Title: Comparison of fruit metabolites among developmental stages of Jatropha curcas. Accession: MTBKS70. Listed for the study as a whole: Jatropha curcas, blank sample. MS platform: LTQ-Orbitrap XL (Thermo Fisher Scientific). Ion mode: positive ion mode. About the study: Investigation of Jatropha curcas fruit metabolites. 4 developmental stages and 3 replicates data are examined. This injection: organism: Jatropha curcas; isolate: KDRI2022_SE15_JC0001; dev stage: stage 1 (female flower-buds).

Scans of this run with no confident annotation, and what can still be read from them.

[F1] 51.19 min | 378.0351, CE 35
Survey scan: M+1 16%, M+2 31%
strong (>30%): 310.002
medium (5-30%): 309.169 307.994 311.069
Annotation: Likely inorganic or metal-containing ion. A better scan would help confirm this. (p = 0.78)

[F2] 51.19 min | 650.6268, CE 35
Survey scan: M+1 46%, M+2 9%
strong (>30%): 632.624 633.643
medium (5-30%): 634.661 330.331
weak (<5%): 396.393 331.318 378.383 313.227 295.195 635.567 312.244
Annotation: Likely inorganic or metal-containing ion. A better scan would help confirm this. (p = 0.78)

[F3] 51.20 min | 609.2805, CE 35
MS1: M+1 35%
strong (>30%): 398.219 [C20H32NO7+] 449.245 448.201 397.218 578.294
medium (5-30%): 195.073 366.208 [C23H28NO3+] 437.262 577.426 436.251 369.209 365.274 236.129 [C13H18NO3+] 368.227 196.154 435.475
weak (<5%): 592.255 [C33H38NO9+ (loss of NH3)] 237.229 593.323 224.286 337.222 434.245 349.354 174.198 192.174 381.388 561.352 414.232
Annotation: Tentatively Reserpine, COC(=O)C1C2CC3c4[nH]c5cc(OC)ccc5c4CCN3CC2CC(OC(=O)c2cc(OC)c(OC)c(OC)c2)C1OC (C33H40N2O9, [M+H]+). (p = 0.62).
Possible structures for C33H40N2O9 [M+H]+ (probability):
Reserpine, COC(=O)C1C2CC3c4[nH]c5cc(OC)ccc5c4CCN3CC2CC(OC(=O)c2cc(OC)c(OC)c(OC)c2)C1OC (62%)
Methoserpidine, COC(=O)C1C2CC3c4[nH]c5ccc(OC)cc5c4CCN3CC2CC(OC(=O)c2cc(OC)c(OC)c(OC)c2)C1OC (16%)
not listed (22%)

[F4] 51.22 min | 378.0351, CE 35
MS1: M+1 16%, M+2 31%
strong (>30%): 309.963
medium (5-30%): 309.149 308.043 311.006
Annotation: Likely inorganic or metal-containing ion. A better scan would help confirm this. (p = 0.78)

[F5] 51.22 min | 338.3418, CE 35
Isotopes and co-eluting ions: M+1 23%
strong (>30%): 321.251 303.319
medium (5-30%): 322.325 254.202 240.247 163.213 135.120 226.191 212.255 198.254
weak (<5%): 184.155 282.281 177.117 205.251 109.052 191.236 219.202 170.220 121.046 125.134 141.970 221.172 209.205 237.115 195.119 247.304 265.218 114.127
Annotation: Tentative composition C22H44NO+. A better scan would help confirm this. Some main peaks are unassigned, so the spectrum may be mixed.

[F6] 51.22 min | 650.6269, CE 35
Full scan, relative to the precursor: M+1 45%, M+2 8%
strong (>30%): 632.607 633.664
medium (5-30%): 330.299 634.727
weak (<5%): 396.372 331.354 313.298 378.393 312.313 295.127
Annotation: Likely inorganic or metal-containing ion. (p = 0.65)

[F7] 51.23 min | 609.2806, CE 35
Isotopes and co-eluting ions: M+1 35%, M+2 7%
strong (>30%): 448.249 [C28H34NO4+] 449.223 [C30H29N2O2+] 398.295 397.269 578.306
medium (5-30%): 195.099 [C6H15N2O5+] 436.294 368.247 577.259 [C32H37N2O8+ (loss of CH4O)] 366.254 437.352 365.253 236.187 [C11H26NO4+] 369.257 196.182
weak (<5%): 593.232 592.307 435.524 224.240 237.227 174.100 434.205 337.349 354.163 561.163 336.185 192.157 591.419
Annotation: Tentatively Reserpine, COC(=O)C1C2CC3c4[nH]c5cc(OC)ccc5c4CCN3CC2CC(OC(=O)c2cc(OC)c(OC)c(OC)c2)C1OC (C33H40N2O9, [M+H]+). A better scan would help confirm this. (p = 0.57).
Possible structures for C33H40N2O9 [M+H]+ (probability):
Reserpine, COC(=O)C1C2CC3c4[nH]c5cc(OC)ccc5c4CCN3CC2CC(OC(=O)c2cc(OC)c(OC)c(OC)c2)C1OC (57%)
Methoserpidine, COC(=O)C1C2CC3c4[nH]c5ccc(OC)cc5c4CCN3CC2CC(OC(=O)c2cc(OC)c(OC)c(OC)c2)C1OC (13%)
not listed (30%)

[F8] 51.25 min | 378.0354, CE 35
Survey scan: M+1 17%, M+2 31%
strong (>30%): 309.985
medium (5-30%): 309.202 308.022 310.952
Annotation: Likely inorganic or metal-containing ion. (p = 0.65)

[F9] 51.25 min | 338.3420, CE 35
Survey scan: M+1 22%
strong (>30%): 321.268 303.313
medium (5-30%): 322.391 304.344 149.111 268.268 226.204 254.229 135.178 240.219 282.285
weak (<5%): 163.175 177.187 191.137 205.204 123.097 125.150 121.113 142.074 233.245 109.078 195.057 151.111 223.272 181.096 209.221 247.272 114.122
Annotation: Tentative composition C22H44NO+. A better scan would help confirm this. Some main peaks are unassigned, so the spectrum may be mixed.

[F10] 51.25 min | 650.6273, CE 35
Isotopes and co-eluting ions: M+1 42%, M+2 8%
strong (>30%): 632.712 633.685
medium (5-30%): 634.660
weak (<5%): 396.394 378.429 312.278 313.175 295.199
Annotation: Likely inorganic or metal-containing ion. (p = 0.65)

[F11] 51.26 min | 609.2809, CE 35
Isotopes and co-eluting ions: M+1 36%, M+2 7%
strong (>30%): 448.228 [C31H30NO2+] 398.260 449.242 [C27H33N2O4+] 397.210 578.292
medium (5-30%): 195.058 577.447 437.249 366.303 436.196 [C22H30NO8+] 365.295 [C25H37N2+] 369.227 [C20H33O6+] 368.225 236.131 592.335 196.081 [C6H14NO6+]
weak (<5%): 174.208 237.240 435.435 593.342 224.164 334.301 434.233 337.259 192.071 367.353 336.163 380.337
Annotation: Tentatively Reserpine, COC(=O)C1C2CC3c4[nH]c5cc(OC)ccc5c4CCN3CC2CC(OC(=O)c2cc(OC)c(OC)c(OC)c2)C1OC (C33H40N2O9, [M+H]+). (p = 0.56).
Possible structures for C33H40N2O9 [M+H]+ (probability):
Reserpine, COC(=O)C1C2CC3c4[nH]c5cc(OC)ccc5c4CCN3CC2CC(OC(=O)c2cc(OC)c(OC)c(OC)c2)C1OC (56%)
Methoserpidine, COC(=O)C1C2CC3c4[nH]c5ccc(OC)cc5c4CCN3CC2CC(OC(=O)c2cc(OC)c(OC)c(OC)c2)C1OC (4%)
not listed (40%)

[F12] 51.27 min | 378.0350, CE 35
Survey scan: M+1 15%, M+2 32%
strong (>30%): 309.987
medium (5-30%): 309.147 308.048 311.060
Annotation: Likely inorganic or metal-containing ion. A better scan would help confirm this. (p = 0.78)

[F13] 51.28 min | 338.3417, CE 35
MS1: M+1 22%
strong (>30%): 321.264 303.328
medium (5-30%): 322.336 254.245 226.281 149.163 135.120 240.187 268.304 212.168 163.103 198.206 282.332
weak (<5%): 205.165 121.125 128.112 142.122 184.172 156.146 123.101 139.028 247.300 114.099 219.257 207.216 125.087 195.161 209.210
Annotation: Tentative composition C22H44NO+. A better scan would help confirm this. Some main peaks are unassigned, so the spectrum may be mixed.

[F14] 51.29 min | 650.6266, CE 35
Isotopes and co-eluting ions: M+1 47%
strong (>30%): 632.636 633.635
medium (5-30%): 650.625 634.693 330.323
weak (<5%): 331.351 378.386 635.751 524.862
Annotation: Likely inorganic or metal-containing ion. (p = 0.80)

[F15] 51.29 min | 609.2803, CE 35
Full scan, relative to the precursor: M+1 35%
strong (>30%): 449.251 398.223 448.231 397.182 578.262
medium (5-30%): 195.061 [C5H11N2O6+] 437.139 366.210 [C16H32NO8+] 369.175 365.233 [C21H33O5+] 436.138 [C24H22NO7+] 368.220 196.056 236.067 577.252 [C32H37N2O8+ (loss of CH4O)]
weak (<5%): 435.429 592.287 237.159 174.155 593.301 337.290 224.180 434.243 561.265 348.182 581.296 413.423 354.184
Annotation: Tentative composition C33H41N2O9+. A better scan would help confirm this. (p = 0.88)

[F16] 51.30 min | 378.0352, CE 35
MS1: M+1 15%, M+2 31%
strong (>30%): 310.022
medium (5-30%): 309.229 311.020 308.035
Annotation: Likely inorganic or metal-containing ion. A better scan would help confirm this. (p = 0.78)

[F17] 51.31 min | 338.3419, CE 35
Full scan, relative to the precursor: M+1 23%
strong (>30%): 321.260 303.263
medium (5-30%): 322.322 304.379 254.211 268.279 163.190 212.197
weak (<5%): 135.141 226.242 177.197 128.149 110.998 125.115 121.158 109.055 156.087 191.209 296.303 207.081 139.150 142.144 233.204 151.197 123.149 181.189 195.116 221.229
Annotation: Tentative composition C22H44NO+. A better scan would help confirm this. Some main peaks are unassigned, so the spectrum may be mixed.

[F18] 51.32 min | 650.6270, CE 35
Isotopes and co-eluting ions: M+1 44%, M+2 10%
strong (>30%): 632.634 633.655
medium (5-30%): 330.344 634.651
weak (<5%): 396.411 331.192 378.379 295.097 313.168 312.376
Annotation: Likely inorganic or metal-containing ion. A better scan would help confirm this. (p = 0.78)

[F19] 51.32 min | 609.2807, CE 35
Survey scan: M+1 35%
strong (>30%): 398.234 [C24H32NO4+] 449.239 448.218 397.263 [C28H33N2+] 578.292
medium (5-30%): 195.126 437.243 [C26H33N2O4+] 436.239 366.242 [C24H32NO2+] 365.351 369.263 577.310 236.129 [C13H18NO3+] 368.197 196.145
weak (<5%): 592.271 593.257 237.233 [C15H29N2+] 224.175 349.303 435.221 337.228 336.276 561.281 174.206 334.249 560.028 192.177
Annotation: Tentatively Reserpine, COC(=O)C1C2CC3c4[nH]c5cc(OC)ccc5c4CCN3CC2CC(OC(=O)c2cc(OC)c(OC)c(OC)c2)C1OC (C33H40N2O9, [M+H]+). A better scan would help confirm this. (p = 0.52).
Possible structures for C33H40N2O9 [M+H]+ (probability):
Reserpine, COC(=O)C1C2CC3c4[nH]c5cc(OC)ccc5c4CCN3CC2CC(OC(=O)c2cc(OC)c(OC)c(OC)c2)C1OC (52%)
Methoserpidine, COC(=O)C1C2CC3c4[nH]c5ccc(OC)cc5c4CCN3CC2CC(OC(=O)c2cc(OC)c(OC)c(OC)c2)C1OC (15%)
not listed (33%)
